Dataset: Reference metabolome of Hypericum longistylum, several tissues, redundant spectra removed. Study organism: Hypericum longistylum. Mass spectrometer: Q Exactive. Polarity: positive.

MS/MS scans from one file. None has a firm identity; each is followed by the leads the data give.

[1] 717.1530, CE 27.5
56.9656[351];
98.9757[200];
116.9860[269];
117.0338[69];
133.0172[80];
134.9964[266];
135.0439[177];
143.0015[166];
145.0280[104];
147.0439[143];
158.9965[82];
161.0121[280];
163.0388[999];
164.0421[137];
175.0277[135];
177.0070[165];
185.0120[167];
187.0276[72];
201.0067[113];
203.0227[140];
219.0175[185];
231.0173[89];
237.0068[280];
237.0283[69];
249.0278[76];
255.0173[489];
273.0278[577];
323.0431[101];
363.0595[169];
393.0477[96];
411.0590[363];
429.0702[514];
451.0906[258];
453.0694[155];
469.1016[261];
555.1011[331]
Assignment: Neutral losses: C6H10O5 to 555.1011.

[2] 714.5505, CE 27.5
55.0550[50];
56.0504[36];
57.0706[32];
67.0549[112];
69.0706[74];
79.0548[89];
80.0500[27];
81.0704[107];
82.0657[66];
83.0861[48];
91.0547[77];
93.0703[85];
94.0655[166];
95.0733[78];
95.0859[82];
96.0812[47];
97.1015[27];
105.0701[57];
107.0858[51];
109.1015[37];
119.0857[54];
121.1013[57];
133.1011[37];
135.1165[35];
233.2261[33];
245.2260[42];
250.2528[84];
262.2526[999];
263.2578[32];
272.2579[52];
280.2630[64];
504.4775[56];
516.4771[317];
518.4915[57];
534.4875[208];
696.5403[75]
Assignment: Tentatively the lipid HexCer 34:2;O3 (C40H75NO9, [M+H]+).
Peaks: 55.0550 C4H7+; 67.0549 C5H7+; 69.0706 C5H9+; 79.0548 C6H7+; 81.0704 C6H9+; 82.0657 C5H8N+; 83.0861 C6H11+; 91.0547 C7H7+; 93.0703 C7H9+; 94.0655 C6H8N+; 95.0859 C7H11+; 96.0812 C6H10N+; 105.0701 C8H9+; 107.0858 C8H11+; 119.0857 C9H11+; 121.1013 C9H13+; 245.2260 C18H29+; 250.2528 C17H32N+; 262.2526 C18H32N+; 272.2579 C16H34NO2+; 280.2630 C18H34NO+; 504.4775 C33H62NO2+; 516.4771 C34H62NO2+; 534.4875 C34H64NO3+; 696.5403 C40H74NO8+ (H2O lost)

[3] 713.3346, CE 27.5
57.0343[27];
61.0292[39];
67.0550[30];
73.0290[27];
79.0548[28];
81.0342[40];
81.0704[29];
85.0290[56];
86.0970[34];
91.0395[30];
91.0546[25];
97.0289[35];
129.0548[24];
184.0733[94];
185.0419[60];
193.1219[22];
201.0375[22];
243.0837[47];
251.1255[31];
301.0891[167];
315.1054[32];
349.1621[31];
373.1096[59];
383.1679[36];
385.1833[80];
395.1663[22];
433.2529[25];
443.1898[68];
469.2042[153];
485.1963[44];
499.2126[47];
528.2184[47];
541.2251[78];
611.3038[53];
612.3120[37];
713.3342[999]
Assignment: Small ions: 129.0548 C6H9O3+, 97.0289 C5H5O2+, 91.0546 C7H7+, 91.0395 C3H7O3+, 86.0970 C5H12N+, 85.0290 C4H5O2+, 81.0704 C6H9+, 81.0342 C5H5O+, 79.0548 C6H7+, 73.0290 C3H5O2+, 67.0550 C5H7+.

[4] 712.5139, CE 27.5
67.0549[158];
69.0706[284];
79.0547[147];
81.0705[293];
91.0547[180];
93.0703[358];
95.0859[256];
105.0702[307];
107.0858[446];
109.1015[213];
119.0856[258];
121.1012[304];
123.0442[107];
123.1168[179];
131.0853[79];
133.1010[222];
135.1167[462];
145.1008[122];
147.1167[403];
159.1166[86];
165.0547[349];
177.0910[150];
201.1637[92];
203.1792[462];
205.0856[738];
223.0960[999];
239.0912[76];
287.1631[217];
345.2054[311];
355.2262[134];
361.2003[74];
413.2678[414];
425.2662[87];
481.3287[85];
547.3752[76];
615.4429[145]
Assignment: Tentative composition C43H70NO7+.
Peaks: 67.0549 C5H7+; 69.0706 C5H9+; 79.0547 C6H7+; 81.0705 C6H9+; 91.0547 C7H7+; 93.0703 C7H9+; 95.0859 C7H11+; 105.0702 C8H9+; 107.0858 C8H11+; 109.1015 C8H13+; 119.0856 C9H11+; 121.1012 C9H13+; 123.0442 C7H7O2+; 123.1168 C9H15+; 131.0853 C10H11+; 133.1010 C10H13+; 135.1167 C10H15+; 145.1008 C11H13+; 147.1167 C11H15+; 159.1166 C12H15+; 165.0547 C9H9O3+; 177.0910 C11H13O2+; 201.1637 C15H21+; 203.1792 C15H23+; 205.0856 C12H13O3+; 223.0960 C12H15O4+; 239.0912 C12H15O5+; 345.2054 C21H29O4+; 355.2262 C23H31O3+; 361.2003 C21H29O5+; 413.2678 C26H37O4+; 615.4429 C41H59O4+ (C2H11NO3 lost)

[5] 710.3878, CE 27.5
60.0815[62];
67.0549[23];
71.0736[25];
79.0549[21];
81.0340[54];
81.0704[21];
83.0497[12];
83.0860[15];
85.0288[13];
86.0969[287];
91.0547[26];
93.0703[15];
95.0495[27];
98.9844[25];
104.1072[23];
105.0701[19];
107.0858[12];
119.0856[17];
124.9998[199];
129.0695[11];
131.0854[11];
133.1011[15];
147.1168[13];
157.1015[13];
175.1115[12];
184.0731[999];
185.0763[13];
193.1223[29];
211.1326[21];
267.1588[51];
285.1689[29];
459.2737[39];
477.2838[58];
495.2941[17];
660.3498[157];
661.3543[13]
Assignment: Small ions: 86.0969 C5H12N+, 81.0340 C5H5O+, 60.0815 C3H10N+. Ranked ion formulas (unconfirmed): C33H61NO13P+ (score 0.48, explains 100%); C38H57NNaO10+ (score 0.12, explains 100%).

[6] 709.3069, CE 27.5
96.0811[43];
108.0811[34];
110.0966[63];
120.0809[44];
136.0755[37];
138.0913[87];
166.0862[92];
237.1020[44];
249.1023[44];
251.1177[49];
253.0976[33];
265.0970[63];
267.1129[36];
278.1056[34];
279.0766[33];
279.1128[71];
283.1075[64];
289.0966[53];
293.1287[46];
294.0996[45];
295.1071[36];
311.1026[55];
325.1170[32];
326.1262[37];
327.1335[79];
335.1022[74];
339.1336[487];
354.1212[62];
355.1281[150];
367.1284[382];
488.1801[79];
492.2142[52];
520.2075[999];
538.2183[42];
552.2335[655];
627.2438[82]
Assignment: Small ions: 138.0913 C8H12NO+, 110.0966 C7H12N+.

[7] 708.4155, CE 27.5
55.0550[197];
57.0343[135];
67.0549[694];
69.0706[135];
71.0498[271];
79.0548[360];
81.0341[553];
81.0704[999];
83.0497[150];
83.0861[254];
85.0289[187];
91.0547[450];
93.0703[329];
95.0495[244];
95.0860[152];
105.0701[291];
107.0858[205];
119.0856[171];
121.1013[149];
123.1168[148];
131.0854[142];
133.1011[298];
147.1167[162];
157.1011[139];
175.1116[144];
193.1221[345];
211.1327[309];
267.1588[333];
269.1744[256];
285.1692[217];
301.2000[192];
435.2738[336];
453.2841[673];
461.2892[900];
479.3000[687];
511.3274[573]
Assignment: C34H62NO14+; most likely C34H58O14 as [M+NH4]+. No structure assigned.
Peaks: 55.0550 C4H7+; 57.0343 C3H5O+; 67.0549 C5H7+; 69.0706 C5H9+; 71.0498 C4H7O+; 79.0548 C6H7+; 81.0341 C5H5O+; 81.0704 C6H9+; 83.0497 C5H7O+; 83.0861 C6H11+; 85.0289 C4H5O2+; 91.0547 C7H7+; 93.0703 C7H9+; 95.0495 C6H7O+; 95.0860 C7H11+; 105.0701 C8H9+; 107.0858 C8H11+; 119.0856 C9H11+; 121.1013 C9H13+; 123.1168 C9H15+; 131.0854 C10H11+; 133.1011 C10H13+; 147.1167 C11H15+; 157.1011 C12H13+; 175.1116 C12H15O+; 193.1221 C12H17O2+; 211.1327 C12H19O3+; 267.1588 C15H23O4+; 269.1744 C15H25O4+; 285.1692 C15H25O5+; 453.2841 C25H41O7+; 511.3274 C28H47O8+

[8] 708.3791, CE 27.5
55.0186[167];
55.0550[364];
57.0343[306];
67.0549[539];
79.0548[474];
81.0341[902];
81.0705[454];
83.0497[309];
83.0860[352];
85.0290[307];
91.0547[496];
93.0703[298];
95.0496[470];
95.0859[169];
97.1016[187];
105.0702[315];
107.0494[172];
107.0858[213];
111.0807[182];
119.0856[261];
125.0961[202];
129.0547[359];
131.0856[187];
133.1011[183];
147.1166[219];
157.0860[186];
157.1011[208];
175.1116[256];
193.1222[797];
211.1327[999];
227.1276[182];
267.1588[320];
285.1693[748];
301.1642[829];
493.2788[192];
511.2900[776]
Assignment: C33H58NO15+; most likely C33H54O15 as [M+NH4]+. No structure assigned.
Peaks: 55.0186 C3H3O+; 55.0550 C4H7+; 57.0343 C3H5O+; 67.0549 C5H7+; 79.0548 C6H7+; 81.0341 C5H5O+; 81.0705 C6H9+; 83.0497 C5H7O+; 83.0860 C6H11+; 85.0290 C4H5O2+; 91.0547 C7H7+; 93.0703 C7H9+; 95.0496 C6H7O+; 95.0859 C7H11+; 97.1016 C7H13+; 105.0702 C8H9+; 107.0494 C7H7O+; 107.0858 C8H11+; 111.0807 C7H11O+; 119.0856 C9H11+; 125.0961 C8H13O+; 129.0547 C6H9O3+; 131.0856 C10H11+; 133.1011 C10H13+; 147.1166 C11H15+; 157.0860 C8H13O3+; 157.1011 C12H13+; 175.1116 C12H15O+; 193.1222 C12H17O2+; 211.1327 C12H19O3+; 227.1276 C12H19O4+; 267.1588 C15H23O4+; 285.1693 C15H25O5+; 301.1642 C15H25O6+; 511.2900 C27H43O9+

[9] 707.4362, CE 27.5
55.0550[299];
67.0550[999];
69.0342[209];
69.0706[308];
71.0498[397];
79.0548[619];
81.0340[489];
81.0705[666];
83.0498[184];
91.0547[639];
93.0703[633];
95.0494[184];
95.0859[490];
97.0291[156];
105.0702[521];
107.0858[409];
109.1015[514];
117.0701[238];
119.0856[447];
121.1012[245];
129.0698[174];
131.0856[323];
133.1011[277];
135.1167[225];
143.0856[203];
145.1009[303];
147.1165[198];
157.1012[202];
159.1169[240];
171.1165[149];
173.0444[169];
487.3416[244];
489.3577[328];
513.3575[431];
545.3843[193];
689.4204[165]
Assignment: Tentative composition C39H63O11+.
Peaks: 55.0550 C4H7+; 67.0550 C5H7+; 69.0342 C4H5O+; 69.0706 C5H9+; 71.0498 C4H7O+; 79.0548 C6H7+; 81.0340 C5H5O+; 81.0705 C6H9+; 83.0498 C5H7O+; 91.0547 C7H7+; 93.0703 C7H9+; 95.0494 C6H7O+; 95.0859 C7H11+; 97.0291 C5H5O2+; 105.0702 C8H9+; 107.0858 C8H11+; 109.1015 C8H13+; 117.0701 C9H9+; 119.0856 C9H11+; 121.1012 C9H13+; 129.0698 C10H9+; 131.0856 C10H11+; 133.1011 C10H13+; 135.1167 C10H15+; 143.0856 C11H11+; 145.1009 C11H13+; 147.1165 C11H15+; 157.1012 C12H13+; 159.1169 C12H15+; 171.1165 C13H15+; 173.0444 C7H9O5+; 487.3416 C30H47O5+; 489.3577 C30H49O5+; 513.3575 C32H49O5+; 545.3843 C33H53O6+

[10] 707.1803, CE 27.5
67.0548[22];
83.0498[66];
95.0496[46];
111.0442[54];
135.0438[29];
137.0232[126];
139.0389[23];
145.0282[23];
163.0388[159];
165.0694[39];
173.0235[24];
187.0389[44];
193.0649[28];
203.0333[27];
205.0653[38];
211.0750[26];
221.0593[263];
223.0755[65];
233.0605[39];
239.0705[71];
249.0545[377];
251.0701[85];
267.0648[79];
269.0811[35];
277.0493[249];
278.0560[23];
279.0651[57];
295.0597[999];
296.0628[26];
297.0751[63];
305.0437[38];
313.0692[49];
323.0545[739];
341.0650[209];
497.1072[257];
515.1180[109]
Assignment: Tentatively O=C(C=Cc1cc(O)c2c(c1)C(C(=O)OC1CC(O)(C(=O)O)CC(O)C1O)C(c1ccc(O)c(O)c1)O2)OC1CC(O)(C(=O)O)CC(O)C1O or a related isomer (C32H34O18, [M+H]+).
Peaks: 83.0498 C5H7O+; 95.0496 C6H7O+; 111.0442 C6H7O2+; 137.0232 C7H5O3+; 163.0388 C9H7O3+; 187.0389 C11H7O3+; 221.0593 C15H9O2+; 223.0755 C15H11O2+; 239.0705 C15H11O3+; 249.0545 C16H9O3+; 251.0701 C16H11O3+; 267.0648 C16H11O4+; 277.0493 C17H9O4+; 279.0651 C17H11O4+; 295.0597 C17H11O5+; 297.0751 C17H13O5+; 323.0545 C18H11O6+; 341.0650 C18H13O7+; 497.1072 C25H21O11+; 515.1180 C25H23O12+

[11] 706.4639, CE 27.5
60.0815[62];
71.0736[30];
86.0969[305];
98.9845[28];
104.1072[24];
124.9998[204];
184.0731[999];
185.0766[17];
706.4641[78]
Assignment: The ion is C36H69NO10P+. Class: Glycerophospholipids.
Peaks: 60.0815 C3H10N+; 86.0969 C5H12N+; 124.9998 C2H6O4P+; 184.0731 C5H15NO4P+; 706.4641 precursor

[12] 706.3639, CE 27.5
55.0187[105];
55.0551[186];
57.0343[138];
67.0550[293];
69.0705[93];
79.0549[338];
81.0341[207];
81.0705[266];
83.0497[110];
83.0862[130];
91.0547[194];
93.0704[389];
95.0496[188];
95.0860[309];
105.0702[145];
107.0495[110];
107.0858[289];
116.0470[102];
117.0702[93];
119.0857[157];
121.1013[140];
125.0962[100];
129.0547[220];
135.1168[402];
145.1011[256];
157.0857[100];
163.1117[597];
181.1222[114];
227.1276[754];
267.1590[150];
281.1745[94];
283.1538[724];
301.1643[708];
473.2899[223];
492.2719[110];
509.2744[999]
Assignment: Tentatively the lipid MGDG 24:5;O5 (C33H52O15, [M+NH4]+).
Peaks: 55.0187 C3H3O+; 55.0551 C4H7+; 57.0343 C3H5O+; 67.0550 C5H7+; 69.0705 C5H9+; 79.0549 C6H7+; 81.0341 C5H5O+; 81.0705 C6H9+; 83.0497 C5H7O+; 83.0862 C6H11+; 91.0547 C7H7+; 93.0704 C7H9+; 95.0496 C6H7O+; 95.0860 C7H11+; 105.0702 C8H9+; 107.0495 C7H7O+; 107.0858 C8H11+; 117.0702 C9H9+; 119.0857 C9H11+; 121.1013 C9H13+; 125.0962 C8H13O+; 129.0547 C6H9O3+; 135.1168 C10H15+; 145.1011 C11H13+; 157.0857 C8H13O3+; 163.1117 C11H15O+; 181.1222 C11H17O2+; 227.1276 C12H19O4+; 267.1590 C15H23O4+; 281.1745 C16H25O4+; 283.1538 C15H23O5+; 301.1643 C15H25O6+; 492.2719 C27H40O8+•; 509.2744 C27H41O9+

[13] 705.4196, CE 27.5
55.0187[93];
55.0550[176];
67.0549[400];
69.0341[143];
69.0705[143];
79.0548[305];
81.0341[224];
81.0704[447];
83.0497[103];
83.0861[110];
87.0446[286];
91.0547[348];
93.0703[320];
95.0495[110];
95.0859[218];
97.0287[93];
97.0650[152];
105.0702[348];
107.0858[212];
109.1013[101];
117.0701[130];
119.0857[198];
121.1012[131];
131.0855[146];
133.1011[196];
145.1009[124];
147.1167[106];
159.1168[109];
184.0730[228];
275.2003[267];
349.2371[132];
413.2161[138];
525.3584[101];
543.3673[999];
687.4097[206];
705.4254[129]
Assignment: Neutral losses: H2O to 687.4097, C6H10O5 to 543.3673, C6H12O6 to 525.3584. Ranked ion formulas (unconfirmed): C39H61O11+ (score 0.79, explains 96%). If right, neutral C39H60O11, [M+H]+. If C39H61O11+: peaks explained: 687.4097 C39H59O10+, 543.3673 C33H51O6+, 525.3584 C33H49O5+, 413.2161 C21H33O8+, 349.2371 C21H33O4+, 275.2003 C18H27O2+, 159.1168 C12H15+, 147.1167 C11H15+, 145.1009 C11H13+, 133.1011 C10H13+, 131.0855 C10H11+, 121.1012 C9H13+, 119.0857 C9H11+, 117.0701 C9H9+, 109.1013 C8H13+, 107.0858 C8H11+, 105.0702 C8H9+, 97.0650 C6H9O+, 97.0287 C5H5O2+, 95.0859 C7H11+, 95.0495 C6H7O+, 93.0703 C7H9+, 91.0547 C7H7+, 87.0446 C4H7O2+, 83.0861 C6H11+, 83.0497 C5H7O+, 81.0704 C6H9+, 81.0341 C5H5O+, 79.0548 C6H7+, 69.0705 C5H9+, 69.0341 C4H5O+, 67.0549 C5H7+, 55.0550 C4H7+, 55.0187 C3H3O+.

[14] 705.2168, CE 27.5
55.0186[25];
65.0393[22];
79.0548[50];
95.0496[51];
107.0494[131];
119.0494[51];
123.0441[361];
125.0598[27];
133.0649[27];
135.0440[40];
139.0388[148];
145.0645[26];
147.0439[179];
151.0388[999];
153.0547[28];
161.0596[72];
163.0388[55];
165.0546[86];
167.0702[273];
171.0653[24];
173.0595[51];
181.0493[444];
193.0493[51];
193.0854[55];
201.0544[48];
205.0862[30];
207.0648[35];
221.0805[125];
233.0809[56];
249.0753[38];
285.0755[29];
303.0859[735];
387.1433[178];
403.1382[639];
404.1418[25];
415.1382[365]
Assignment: Ranked ion formulas (unconfirmed): C37H37O14+ (score 0.64, explains 100%). If right, neutral C37H36O14, [M+H]+. If C37H37O14+: peaks explained: 415.1382 C22H23O8+, 403.1382 C21H23O8+, 387.1433 C21H23O7+, 303.0859 C16H15O6+, 233.0809 C13H13O4+, 221.0805 C12H13O4+, 201.0544 C12H9O3+, 193.0854 C11H13O3+, 193.0493 C10H9O4+, 181.0493 C9H9O4+, 173.0595 C11H9O2+, 167.0702 C9H11O3+, 165.0546 C9H9O3+, 163.0388 C9H7O3+, 161.0596 C10H9O2+, 151.0388 C8H7O3+, 147.0439 C9H7O2+, 139.0388 C7H7O3+, 135.0440 C8H7O2+, 123.0441 C7H7O2+, 119.0494 C8H7O+, 107.0494 C7H7O+, 95.0496 C6H7O+, 79.0548 C6H7+.

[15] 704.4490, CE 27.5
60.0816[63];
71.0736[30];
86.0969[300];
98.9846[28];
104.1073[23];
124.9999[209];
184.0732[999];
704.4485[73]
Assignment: Tentatively the lipid PC 28:3;O2 (C36H66NO10P, [M+H]+).
Peaks: 60.0816 C3H10N+; 86.0969 C5H12N+; 124.9999 C2H6O4P+; 184.0732 C5H15NO4P+; 704.4485 precursor
